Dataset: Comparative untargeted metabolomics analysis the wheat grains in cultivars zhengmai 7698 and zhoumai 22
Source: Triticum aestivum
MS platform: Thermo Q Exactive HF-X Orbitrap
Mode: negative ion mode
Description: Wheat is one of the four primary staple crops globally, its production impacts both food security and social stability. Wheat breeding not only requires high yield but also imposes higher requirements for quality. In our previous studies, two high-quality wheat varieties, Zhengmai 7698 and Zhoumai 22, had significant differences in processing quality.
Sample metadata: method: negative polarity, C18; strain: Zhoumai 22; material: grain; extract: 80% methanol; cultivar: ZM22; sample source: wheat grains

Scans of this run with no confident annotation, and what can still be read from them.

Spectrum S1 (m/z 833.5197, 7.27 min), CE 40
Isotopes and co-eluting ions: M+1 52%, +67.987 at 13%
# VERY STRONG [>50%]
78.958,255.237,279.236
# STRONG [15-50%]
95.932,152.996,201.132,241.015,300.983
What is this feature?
C43H78O13P-; most likely C43H79O13P as [M-H]-. No structure assigned.

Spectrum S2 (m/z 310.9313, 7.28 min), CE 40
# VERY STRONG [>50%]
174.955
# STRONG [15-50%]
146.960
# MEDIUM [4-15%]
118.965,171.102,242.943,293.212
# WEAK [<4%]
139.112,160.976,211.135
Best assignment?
Reads as inorganic or metal-containing ion. Estimated probability 0.80. The spectrum may be mixed.

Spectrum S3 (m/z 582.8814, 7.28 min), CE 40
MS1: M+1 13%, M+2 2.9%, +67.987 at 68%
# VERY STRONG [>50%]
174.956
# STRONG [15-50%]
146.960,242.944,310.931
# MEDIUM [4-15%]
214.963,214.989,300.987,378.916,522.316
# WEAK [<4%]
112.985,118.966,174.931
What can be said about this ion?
Reads as inorganic or metal-containing ion. Estimated probability 0.80.

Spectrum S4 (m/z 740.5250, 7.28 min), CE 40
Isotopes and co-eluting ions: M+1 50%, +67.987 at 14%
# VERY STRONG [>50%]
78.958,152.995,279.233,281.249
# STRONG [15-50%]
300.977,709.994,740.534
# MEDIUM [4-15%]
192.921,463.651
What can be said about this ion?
The ion is C41H75NO8P-.

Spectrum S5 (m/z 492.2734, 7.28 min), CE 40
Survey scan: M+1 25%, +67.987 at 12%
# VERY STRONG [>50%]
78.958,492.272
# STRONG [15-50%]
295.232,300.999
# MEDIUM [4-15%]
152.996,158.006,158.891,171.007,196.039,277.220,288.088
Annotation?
Ion formula probably C23H43NO8P-. A better scan would help confirm this. Estimated probability 0.72.
Possible structures for C23H44NO8P [M-H]- (probability): 0.12 CCCCCCC=CCCCCCCCC(=O)NCCOP(=O)(O)OCC(O)COC(C)=O; 0.05 CCCC=CCCCCCCCC(=O)NCCOP(=O)(O)OCC(O)COC(=O)CCCC; 0.05 CCCCCCCCC=CCCCCCCCC(=O)OCCOP(=O)(O)OCC(N)C(=O)O; 0.03 CCCCC=CCCCCCCCC(=O)NCCOP(=O)(O)OCC(O)COC(=O)CCC; 0.03 CCCCCCC=CCCCCCCCC(=O)OCC(O)COP(=O)(O)OCCNC(C)=O; 0.72 something else
Assigned peaks: 78.958 O3P-; 492.272 C23H43NO8P- (precursor)

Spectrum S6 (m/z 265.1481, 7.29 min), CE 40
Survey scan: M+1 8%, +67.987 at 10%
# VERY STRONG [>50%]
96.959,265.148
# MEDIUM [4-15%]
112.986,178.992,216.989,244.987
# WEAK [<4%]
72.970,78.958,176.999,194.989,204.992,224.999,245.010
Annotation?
Tentative formulas, best first: C12H25O4S- 0.10.

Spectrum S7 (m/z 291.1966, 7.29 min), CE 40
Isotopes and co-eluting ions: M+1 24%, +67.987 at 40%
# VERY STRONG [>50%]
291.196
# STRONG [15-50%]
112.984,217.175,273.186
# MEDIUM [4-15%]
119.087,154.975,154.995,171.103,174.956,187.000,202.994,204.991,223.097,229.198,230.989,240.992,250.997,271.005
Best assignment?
C18H27O3-; most likely C18H28O3 as [M-H]-. No structure assigned.

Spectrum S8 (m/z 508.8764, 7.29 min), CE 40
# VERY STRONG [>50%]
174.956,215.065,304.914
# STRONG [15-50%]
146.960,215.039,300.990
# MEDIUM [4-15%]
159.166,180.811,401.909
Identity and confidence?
Reads as inorganic or metal-containing ion. Estimated probability 0.80. The spectrum may be mixed.

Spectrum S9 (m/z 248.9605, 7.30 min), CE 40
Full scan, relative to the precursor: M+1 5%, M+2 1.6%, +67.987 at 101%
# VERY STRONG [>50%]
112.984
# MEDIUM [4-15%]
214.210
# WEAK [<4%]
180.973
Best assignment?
Probably not a sample metabolite as such: salt cluster ion, C4O4F6Na-. Estimated probability 0.97.

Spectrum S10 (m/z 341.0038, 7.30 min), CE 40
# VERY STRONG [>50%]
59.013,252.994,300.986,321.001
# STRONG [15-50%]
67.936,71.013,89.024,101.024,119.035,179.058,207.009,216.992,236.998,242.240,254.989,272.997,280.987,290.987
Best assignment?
No confident match or formula. The spectrum may be mixed.

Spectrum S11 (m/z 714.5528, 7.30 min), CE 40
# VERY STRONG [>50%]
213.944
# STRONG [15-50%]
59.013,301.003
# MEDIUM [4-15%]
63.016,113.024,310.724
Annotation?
Ion formula probably C40H76NO9-. Some main peaks are unassigned, so the spectrum may be mixed. The spectrum may be mixed.

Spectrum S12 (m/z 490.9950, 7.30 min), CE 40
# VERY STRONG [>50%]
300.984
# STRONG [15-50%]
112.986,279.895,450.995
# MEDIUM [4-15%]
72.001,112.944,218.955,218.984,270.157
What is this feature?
Reads as inorganic or metal-containing ion. Estimated probability 0.65. The spectrum may be mixed.

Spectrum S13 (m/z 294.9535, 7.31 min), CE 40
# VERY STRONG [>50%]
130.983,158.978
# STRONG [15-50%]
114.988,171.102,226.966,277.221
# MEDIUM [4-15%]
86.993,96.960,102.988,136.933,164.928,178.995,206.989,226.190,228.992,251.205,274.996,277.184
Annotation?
Reads as inorganic or metal-containing ion. A better scan would help confirm this. Estimated probability 0.78. The spectrum may be mixed.

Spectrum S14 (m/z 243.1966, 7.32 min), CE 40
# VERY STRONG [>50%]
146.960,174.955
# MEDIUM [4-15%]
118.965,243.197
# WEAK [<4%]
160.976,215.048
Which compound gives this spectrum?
Reads as inorganic or metal-containing ion. Estimated probability 0.80. The spectrum may be mixed.

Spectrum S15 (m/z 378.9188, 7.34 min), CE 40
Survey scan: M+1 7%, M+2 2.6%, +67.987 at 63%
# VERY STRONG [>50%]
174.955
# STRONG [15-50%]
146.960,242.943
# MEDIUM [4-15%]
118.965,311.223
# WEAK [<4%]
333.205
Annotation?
Reads as inorganic or metal-containing ion. Estimated probability 0.80.

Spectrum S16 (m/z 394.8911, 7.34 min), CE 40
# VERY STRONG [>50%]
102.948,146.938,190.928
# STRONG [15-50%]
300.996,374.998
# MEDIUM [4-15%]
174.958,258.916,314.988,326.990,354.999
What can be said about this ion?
Reads as inorganic or metal-containing ion. Estimated probability 0.80. The spectrum may be mixed.

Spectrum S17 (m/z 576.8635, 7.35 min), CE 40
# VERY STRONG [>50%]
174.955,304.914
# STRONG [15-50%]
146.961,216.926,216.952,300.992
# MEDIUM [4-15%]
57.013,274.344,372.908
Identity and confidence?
Reads as inorganic or metal-containing ion. Estimated probability 0.80. The spectrum may be mixed.

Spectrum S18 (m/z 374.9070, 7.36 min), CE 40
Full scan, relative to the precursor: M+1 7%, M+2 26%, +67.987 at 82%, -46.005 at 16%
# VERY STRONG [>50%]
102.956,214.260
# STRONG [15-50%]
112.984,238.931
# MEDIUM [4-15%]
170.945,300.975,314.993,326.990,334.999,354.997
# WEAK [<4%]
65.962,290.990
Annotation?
Probably not a sample metabolite as such: salt cluster ion, C5H5O10ClNa5-. A better scan would help confirm this. Estimated probability 0.95.

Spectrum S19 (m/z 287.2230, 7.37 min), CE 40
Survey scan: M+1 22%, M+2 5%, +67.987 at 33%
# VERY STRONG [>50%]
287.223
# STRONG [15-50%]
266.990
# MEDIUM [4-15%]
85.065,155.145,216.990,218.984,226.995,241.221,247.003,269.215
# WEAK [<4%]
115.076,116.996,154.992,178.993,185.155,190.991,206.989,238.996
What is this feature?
Not annotated.

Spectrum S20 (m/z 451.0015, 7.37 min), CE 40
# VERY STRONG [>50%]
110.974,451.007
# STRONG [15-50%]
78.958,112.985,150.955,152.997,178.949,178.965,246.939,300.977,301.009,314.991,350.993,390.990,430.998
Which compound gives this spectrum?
Reads as inorganic or metal-containing ion. Estimated probability 0.80. The spectrum may be mixed.

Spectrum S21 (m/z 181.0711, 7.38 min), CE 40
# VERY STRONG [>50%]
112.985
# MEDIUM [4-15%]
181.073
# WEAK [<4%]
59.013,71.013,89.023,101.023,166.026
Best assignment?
Ion formula probably C6H13O6-. Some main peaks are unassigned, so the spectrum may be mixed. The spectrum may be mixed.

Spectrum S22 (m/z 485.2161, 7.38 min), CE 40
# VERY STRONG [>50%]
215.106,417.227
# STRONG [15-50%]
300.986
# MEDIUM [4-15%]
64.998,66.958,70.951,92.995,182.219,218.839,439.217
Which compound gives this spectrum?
Ion formula probably C25H34NaO8-. Another ion of the same compound would help confirm this. Estimated probability 0.81. The spectrum may be mixed.
Assigned peaks: 92.995 C3H2NaO2-; 215.106 C14H15O2-

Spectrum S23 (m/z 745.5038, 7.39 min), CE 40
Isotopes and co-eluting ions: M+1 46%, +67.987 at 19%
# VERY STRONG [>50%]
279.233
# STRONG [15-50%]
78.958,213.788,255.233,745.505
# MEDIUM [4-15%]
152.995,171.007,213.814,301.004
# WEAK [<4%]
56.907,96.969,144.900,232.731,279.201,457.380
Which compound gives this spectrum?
The ion is C40H74O10P-. A better scan would help confirm this.

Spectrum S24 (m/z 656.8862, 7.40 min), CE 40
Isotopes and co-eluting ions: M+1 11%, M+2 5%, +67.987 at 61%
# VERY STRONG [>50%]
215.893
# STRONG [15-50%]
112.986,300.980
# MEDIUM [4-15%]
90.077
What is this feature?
Reads as inorganic or metal-containing ion. Estimated probability 0.65.

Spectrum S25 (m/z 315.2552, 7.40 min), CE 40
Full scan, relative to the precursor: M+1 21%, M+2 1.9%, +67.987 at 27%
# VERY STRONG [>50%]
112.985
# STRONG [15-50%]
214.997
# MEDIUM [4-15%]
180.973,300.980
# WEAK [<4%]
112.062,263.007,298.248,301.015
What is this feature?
The ion is C18H35O4-. A better scan would help confirm this. Some main peaks are unassigned, so the spectrum may be mixed.
